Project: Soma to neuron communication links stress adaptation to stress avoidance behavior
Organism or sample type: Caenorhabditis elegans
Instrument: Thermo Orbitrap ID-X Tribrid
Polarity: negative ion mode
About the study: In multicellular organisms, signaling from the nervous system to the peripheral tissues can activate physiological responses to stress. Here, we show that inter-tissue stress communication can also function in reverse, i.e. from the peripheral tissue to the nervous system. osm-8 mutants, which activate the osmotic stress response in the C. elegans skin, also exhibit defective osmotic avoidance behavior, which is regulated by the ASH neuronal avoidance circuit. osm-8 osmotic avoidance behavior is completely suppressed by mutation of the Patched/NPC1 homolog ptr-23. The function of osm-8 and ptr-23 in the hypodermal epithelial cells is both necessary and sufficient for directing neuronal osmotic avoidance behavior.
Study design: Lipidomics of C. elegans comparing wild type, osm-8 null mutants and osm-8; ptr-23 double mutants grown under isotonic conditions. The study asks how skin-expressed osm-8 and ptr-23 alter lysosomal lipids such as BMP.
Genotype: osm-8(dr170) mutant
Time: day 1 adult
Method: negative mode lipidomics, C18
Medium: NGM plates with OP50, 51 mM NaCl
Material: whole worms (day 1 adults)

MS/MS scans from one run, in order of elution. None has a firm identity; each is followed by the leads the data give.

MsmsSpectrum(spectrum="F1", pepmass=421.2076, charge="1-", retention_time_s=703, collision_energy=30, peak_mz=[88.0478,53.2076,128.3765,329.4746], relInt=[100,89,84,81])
Best ion formula, uncertain: C19H33O10-. This scan alone may not settle the call. Much of the strong signal is not assigned to this ion.

MsmsSpectrum(spectrum="F2", pepmass=275.1135, retention_time_s=703, collision_energy=30, peak_mz=[59.0139,275.1128,99.0457], relInt=[100,45,45], label=["C2H3O2-","C12H19O7- precursor","C5H7O2-"])
Best ion formula, uncertain: C12H19O7-. The spectrum may be mixed.

MsmsSpectrum(spectrum="F3", pepmass=773.5329, charge="1-", retention_time_s=703, collision_energy=30, peak_mz=[301.2172,295.2640,257.2275,492.3037,302.2219,140.0121,196.0379,296.2684,203.1812], relInt=[100,67,16,10,8,7,4,3,3], label=["C20H29O2-","C19H35O2-","C19H29-","","","","","",""])
C42H78O10P-; most likely C42H79O10P as [M-H]-. No structure assigned. Likely class: Glycerophospholipids. This scan alone may not settle the call.
